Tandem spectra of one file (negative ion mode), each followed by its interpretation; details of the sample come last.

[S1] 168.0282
DOMINANT, > 60 %: 100.0413 [C4H6NO2- (loss of CHNaO2)]
MAJOR, 25–60 %: 78.9591 98.0235
MINOR, 5–25 %: 72.0061 80.9644 99.0347
Annotation: [M+Na-2H]- of C5H9NO4, probably glutamic acid, NC(CCC(=O)O)C(=O)O. Class: Carboxylic acids and derivatives. This ion alone may not settle the call. Estimated probability 0.89. RT 397 s.

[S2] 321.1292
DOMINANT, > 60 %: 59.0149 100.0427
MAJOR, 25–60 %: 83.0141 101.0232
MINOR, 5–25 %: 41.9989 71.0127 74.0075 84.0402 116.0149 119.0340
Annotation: Fragments with one fitting formula: 83.0141 C4H3O2-, 71.0127 C3H3O2-, 59.0149 C2H3O2-. RT 397 s.

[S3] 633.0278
DOMINANT, > 60 %: 111.0210 406.9669 520.9766 553.3539
MAJOR, 25–60 %: 154.0616 [C6H8N3O2-] 170.0280 294.9276 305.0099 326.9797 327.0026
Annotation: [M+Na-2H]- of C18H22N4O16P2; best candidate, uncertain: O=c1ccn(C2OC3COP(=O)(O)OC4C(COP(=O)(O)OC3C2O)OC(n2ccc(=O)[nH]c2=O)C4O)c(=O)[nH]1. This ion alone may not settle the call. Estimated probability 0.58. The spectrum may be mixed. RT 395 s.

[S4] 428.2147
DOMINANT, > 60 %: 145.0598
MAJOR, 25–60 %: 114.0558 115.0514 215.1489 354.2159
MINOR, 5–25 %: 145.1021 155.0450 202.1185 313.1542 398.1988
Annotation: Losses from the precursor: C2H2O3 to 354.2159. Fragments with one fitting formula: 145.1021 C11H13-, 114.0558 C5H8NO2-. RT 405 s.

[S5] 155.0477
DOMINANT, > 60 %: 59.0138 [C2H3O2- (loss of C4H4N2O)]
MINOR, 5–25 %: 76.9679 81.0492 93.0440 94.0483 109.0429
TRACE, ≤ 5 %: 66.0375 67.0393 72.9920 [C2HO3- (loss of C4H6N2)] 81.0378
Annotation: Best ion formula, uncertain: C6H7N2O3-. This ion alone may not settle the call. Estimated probability 0.56. RT 405 s.

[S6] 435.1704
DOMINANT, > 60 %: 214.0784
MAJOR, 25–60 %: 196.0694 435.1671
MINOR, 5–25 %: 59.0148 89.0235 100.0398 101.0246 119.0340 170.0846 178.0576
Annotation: Fragments with one fitting formula: 101.0246 C4H5O3-, 89.0235 C3H5O3-, 59.0148 C2H3O2-. RT 401 s.

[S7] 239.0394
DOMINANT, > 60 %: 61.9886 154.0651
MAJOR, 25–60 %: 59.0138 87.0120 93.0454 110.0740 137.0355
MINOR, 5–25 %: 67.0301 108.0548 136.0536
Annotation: Best ion formula, uncertain: C7H11O9-. This ion alone may not settle the call. Some main peaks are unassigned, so the spectrum may be mixed. RT 394 s.

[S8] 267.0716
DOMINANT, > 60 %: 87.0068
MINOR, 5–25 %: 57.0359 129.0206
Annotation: Best ion formula, uncertain: C9H15O9-. This ion alone may not settle the call. Some main peaks are unassigned, so the spectrum may be mixed. RT 394 s.

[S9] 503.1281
DOMINANT, > 60 %: 503.1267 [precursor]
MAJOR, 25–60 %: 282.0454 [C8H12NO10-]
MINOR, 5–25 %: 78.9579 [O3P-] 115.0514 [C4H7N2O2-] 258.1185 [C8H20NO8-] 300.0460 335.0759 [C9H20O11P-] 458.1898 458.2169
TRACE, ≤ 5 %: 114.0573
Annotation: C16H28N2O14P-; most likely C16H29N2O14P as [M-H]-. No structure assigned. A better scan would help confirm this. Estimated probability 0.87. RT 405 s.
Chance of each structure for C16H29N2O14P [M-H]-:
CC(=O)NC1C(OP(=O)(O)OC2OC(CO)C(O)C(O)C2NC(C)=O)OC(CO)C(O)C1O (16%)
diacetylchitobiose-6'-phosphate, CC(=O)NC1C(O)OC(CO)C(OC2OC(COP(=O)(O)O)C(O)C(O)C2NC(C)=O)C1O (13%)
alpha-ManpAc-(1-P-6)-ManpAc, CC(=O)NC1C(O)OC(COP(=O)(O)OC2OC(CO)C(O)C(O)C2NC(C)=O)C(O)C1O (10%)
CC(=O)NC1C(O)OC(COC2OC(CO)C(OP(=O)(O)O)C(O)C2NC(C)=O)C(O)C1O (8%)
something else (53%)

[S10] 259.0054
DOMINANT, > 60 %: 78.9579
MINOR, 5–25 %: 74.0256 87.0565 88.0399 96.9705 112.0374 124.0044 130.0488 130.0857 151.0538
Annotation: Fragments with one fitting formula: 74.0256 C2H4NO2-. RT 397 s.

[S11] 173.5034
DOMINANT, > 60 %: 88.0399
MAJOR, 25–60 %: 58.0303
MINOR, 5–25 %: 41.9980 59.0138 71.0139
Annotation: Unassigned. The spectrum may be mixed. RT 399 s.

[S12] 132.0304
DOMINANT, > 60 %: 71.0163 88.0400 [C3H6NO2- (loss of CO2)]
MAJOR, 25–60 %: 88.0505
MINOR, 5–25 %: 41.9989 [CNO- (loss of C3H6O3)] 72.0097 [C2H2NO2- (loss of C2H4O2)] 114.9926
Annotation: Ion formula C4H6NO4-; adduct and structure open. Class: Carboxylic acids and derivatives. A better scan would help confirm this. Estimated probability 0.90. RT 405 s.

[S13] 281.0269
DOMINANT, > 60 %: 74.0063 [C2H4NS-]
MAJOR, 25–60 %: 87.0093 [C3H3O3-] 116.0180 [C4H6NOS-]
MINOR, 5–25 %: 64.9538 71.9882 84.0427 86.0239 [C3H4NO2-] 120.0126 [C3H6NO2S-] 151.9861 162.0187
Annotation: [M-H]- of C8H14N2O5S2; best candidate, uncertain: n-monoacetylcystine, CC(=O)NC(CSSCC(N)C(=O)O)C(=O)O. Class: Carboxylic acids and derivatives. Estimated probability 0.62. RT 397 s.
Chance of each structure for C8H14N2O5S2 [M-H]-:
n-monoacetylcystine, CC(=O)NC(CSSCC(N)C(=O)O)C(=O)O (62%)
CC(=O)OC(=O)C(N)CSSCC(N)C(=O)O (4%)
CC(=O)C(SSCC(N)C(=O)O)C(N)C(=O)O (4%)
something else (30%)

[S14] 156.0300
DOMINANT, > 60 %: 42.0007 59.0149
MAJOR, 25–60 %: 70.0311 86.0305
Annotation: Best ion formula, uncertain: C6H6NO4-. Some main peaks are unassigned, so the spectrum may be mixed. RT 399 s.

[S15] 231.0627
DOMINANT, > 60 %: 73.0399 [C2H5N2O-] 88.0399 [C3H6NO2-]
MAJOR, 25–60 %: 71.0139 [C3H3O2-] 97.0396 [C4H5N2O-] 101.0726 [C4H9N2O-] 115.0513 [C4H7N2O2-]
MINOR, 5–25 %: 41.9979 [CNO-] 74.0267 115.0015 115.0859
Annotation: Likely 2-[(2-acetamidoacetyl)amino]butanedioic acid, CC(=O)NCC(=O)NC(CC(=O)O)C(=O)O or a close isomer (C8H12N2O6, [M-H]-). Class: Carboxylic acids and derivatives. Estimated probability 0.74. RT 404 s.
Chance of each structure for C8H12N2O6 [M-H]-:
2-[(2-acetamidoacetyl)amino]butanedioic acid, CC(=O)NCC(=O)NC(CC(=O)O)C(=O)O (74%)
something else (26%)

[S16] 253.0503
DOMINANT, > 60 %: 124.0091 [C5H4N2S-•]
MINOR, 5–25 %: 79.9586 80.9657 [HO3S-] 191.0436 208.0281 [C6H10NO5S- (loss of CH3NO)]
TRACE, ≤ 5 %: 72.9956 80.9581 100.0342 100.9357 106.9751
Annotation: [M-H]- of C7H14N2O6S, probably Glutaurine, NC(CCC(=O)NCCS(=O)(=O)O)C(=O)O. Class: Carboxylic acids and derivatives. Estimated probability 0.80. RT 397 s.
Chance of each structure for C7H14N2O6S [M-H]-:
Glutaurine, NC(CCC(=O)NCCS(=O)(=O)O)C(=O)O (80%)
something else (20%)

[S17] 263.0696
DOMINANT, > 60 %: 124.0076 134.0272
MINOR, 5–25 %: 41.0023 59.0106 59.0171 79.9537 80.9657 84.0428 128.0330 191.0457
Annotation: Losses from the precursor: C5H7NO3 to 134.0272. Fragments with one fitting formula: 41.0023 C2HO-. RT 394 s.

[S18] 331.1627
DOMINANT, > 60 %: 145.0986 [C6H13N2O2-] 215.1508 [C9H19N4O2-]
MAJOR, 25–60 %: 78.9565 158.1324 171.0075 301.1517 [C12H21N4O5- (loss of CH2O)]
MINOR, 5–25 %: 58.0313 146.0480 152.9924 202.1243
Annotation: C13H23N4O6-; most likely C13H24N4O6 as [M-H]-. No structure assigned. Class: Polypeptides. Estimated probability 0.81. RT 404 s.
Chance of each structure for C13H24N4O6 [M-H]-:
CC(=O)NCC(=O)NC(CO)C(=O)NC(CCCCN)C(=O)O (in silico) (5%)
CC(=O)NC(CO)C(=O)NCC(=O)NC(CCCCN)C(=O)O (in silico) (5%)
something else (90%)

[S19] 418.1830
DOMINANT, > 60 %: 197.0900
MAJOR, 25–60 %: 59.0159 100.0370
MINOR, 5–25 %: 54.0340 [C3H4N-] 58.0281 83.0128 [C4H3O2-] 89.0249 [C3H5O3-] 101.0218 119.0340 [C4H7O4-] 188.0605
Annotation: C17H28N3O9-; most likely C17H29N3O9 as [M-H]-. No structure assigned. Estimated probability 0.81. RT 395 s.
Chance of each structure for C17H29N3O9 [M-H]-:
CC(=O)NC1C(OC(C)C(N)C(=O)N2CCCC2C(=O)O)OC(CO)C(O)C1O (in silico) (11%)
CC(=O)NC1C(OC(C)C(NC(=O)C2CCCN2)C(=O)O)OC(CO)C(O)C1O (in silico) (7%)
something else (82%)

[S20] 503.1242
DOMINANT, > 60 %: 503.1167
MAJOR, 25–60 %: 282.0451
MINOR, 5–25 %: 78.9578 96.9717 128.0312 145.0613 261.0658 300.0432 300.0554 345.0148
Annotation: Losses from the precursor: C8H13NO5 to 300.0432. Fragments with one fitting formula: 145.0613 C5H9N2O3-. RT 404 s.

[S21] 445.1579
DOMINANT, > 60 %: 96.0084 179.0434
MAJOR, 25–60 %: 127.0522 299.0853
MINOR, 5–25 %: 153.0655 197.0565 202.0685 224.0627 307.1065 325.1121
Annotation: Likely metal adduct ion. Estimated probability 0.53. RT 397 s.

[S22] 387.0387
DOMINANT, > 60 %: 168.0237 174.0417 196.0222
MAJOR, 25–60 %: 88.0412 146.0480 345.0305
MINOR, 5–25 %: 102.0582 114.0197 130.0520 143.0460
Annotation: Fragments with one fitting formula: 114.0197 C4H4NO3-, 88.0412 C3H6NO2-. RT 401 s.

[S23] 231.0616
DOMINANT, > 60 %: 88.0400 [C3H6NO2-]
MAJOR, 25–60 %: 73.0388 101.0714 [C4H9N2O-] 115.0500 [C4H7N2O2-]
MINOR, 5–25 %: 41.9980 [CNO-] 71.0140 [C3H3O2-] 74.0232 97.0411 [C4H5N2O-] 115.0078 132.0290 [C4H6NO4- (loss of C4H5NO2)]
Annotation: Likely 2-[(2-acetamidoacetyl)amino]butanedioic acid, CC(=O)NCC(=O)NC(CC(=O)O)C(=O)O or a close isomer (C8H12N2O6, [M-H]-). Class: Carboxylic acids and derivatives. Estimated probability 0.74. RT 399 s.
Chance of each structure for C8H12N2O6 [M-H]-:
2-[(2-acetamidoacetyl)amino]butanedioic acid, CC(=O)NCC(=O)NC(CC(=O)O)C(=O)O (74%)
something else (26%)

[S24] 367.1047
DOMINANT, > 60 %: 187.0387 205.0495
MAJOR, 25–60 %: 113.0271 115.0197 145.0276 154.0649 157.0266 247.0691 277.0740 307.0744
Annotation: Losses from the precursor: C6H10O5 to 205.0495. RT 395 s.

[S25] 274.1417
DOMINANT, > 60 %: 96.0208 [C3H2N3O-] 145.0986 [C6H13N2O2-] 158.1237 168.0275 170.1323 176.0365
MAJOR, 25–60 %: 41.9979 [CNO-] 69.0070 93.0480 128.0233 [C4H4N2O3-•]
Annotation: C11H20N3O5-; most likely C11H21N3O5 as [M-H]-. No structure assigned. A better scan would help confirm this. Estimated probability 0.89. The spectrum may be mixed. RT 396 s.
Chance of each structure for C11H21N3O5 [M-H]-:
lysylglutamic acid, NCCCCC(N)C(=O)NC(CCC(=O)O)C(=O)O (11%)
something else (89%)

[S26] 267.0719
DOMINANT, > 60 %: 87.0093 [C3H3O3-]
MINOR, 5–25 %: 43.0194 [C2H3O-] 57.0348 [C3H5O-] 74.0050 129.0173
Annotation: [M-H]- of C9H16O9; best candidate, uncertain: deamino-beta-neuraminic acid, O=C(O)C1(O)CC(O)C(O)C(C(O)C(O)CO)O1. Estimated probability 0.62. RT 397 s.
Chance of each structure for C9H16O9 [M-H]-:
deamino-beta-neuraminic acid, O=C(O)C1(O)CC(O)C(O)C(C(O)C(O)CO)O1 (62%)
siaX, O=C(O)C(=O)CC(O)C(O)C(O)C(O)C(O)CO (18%)
something else (20%)

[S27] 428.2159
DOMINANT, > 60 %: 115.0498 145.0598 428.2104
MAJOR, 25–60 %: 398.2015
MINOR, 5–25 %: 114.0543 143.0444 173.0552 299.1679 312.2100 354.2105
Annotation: No confident match or formula. RT 398 s.

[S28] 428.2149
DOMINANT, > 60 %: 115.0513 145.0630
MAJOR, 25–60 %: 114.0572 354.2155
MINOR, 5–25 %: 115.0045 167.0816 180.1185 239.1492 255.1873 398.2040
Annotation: Losses from the precursor: CH2O to 398.2040, C2H2O3 to 354.2155. Fragments with one fitting formula: 115.0045 C4H3O4-, 114.0572 C5H8NO2-. RT 403 s.

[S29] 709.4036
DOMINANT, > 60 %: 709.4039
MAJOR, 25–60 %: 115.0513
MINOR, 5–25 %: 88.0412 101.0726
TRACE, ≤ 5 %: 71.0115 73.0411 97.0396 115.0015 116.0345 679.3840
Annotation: Fragments with one fitting formula: 116.0345 C4H6NO3-, 101.0726 C4H9N2O-, 88.0412 C3H6NO2-, 73.0411 C2H5N2O-. RT 402 s.

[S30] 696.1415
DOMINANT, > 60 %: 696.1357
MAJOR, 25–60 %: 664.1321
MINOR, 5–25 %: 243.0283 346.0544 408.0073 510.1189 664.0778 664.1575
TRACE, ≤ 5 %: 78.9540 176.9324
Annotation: Formula candidates: C29H30NO19- 0.59. If right, neutral C29H31NO19, [M-H]-. Assuming C29H30NO19-: assigned ions: 408.0073 C12H10NO15-, 243.0283 C13H7O5-. RT 403 s.

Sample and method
Source: Homo sapiens
Instrument: ABI Sciex 6600 TripleTOF
Material: Cultured cells
Genotype: wild type
Strain: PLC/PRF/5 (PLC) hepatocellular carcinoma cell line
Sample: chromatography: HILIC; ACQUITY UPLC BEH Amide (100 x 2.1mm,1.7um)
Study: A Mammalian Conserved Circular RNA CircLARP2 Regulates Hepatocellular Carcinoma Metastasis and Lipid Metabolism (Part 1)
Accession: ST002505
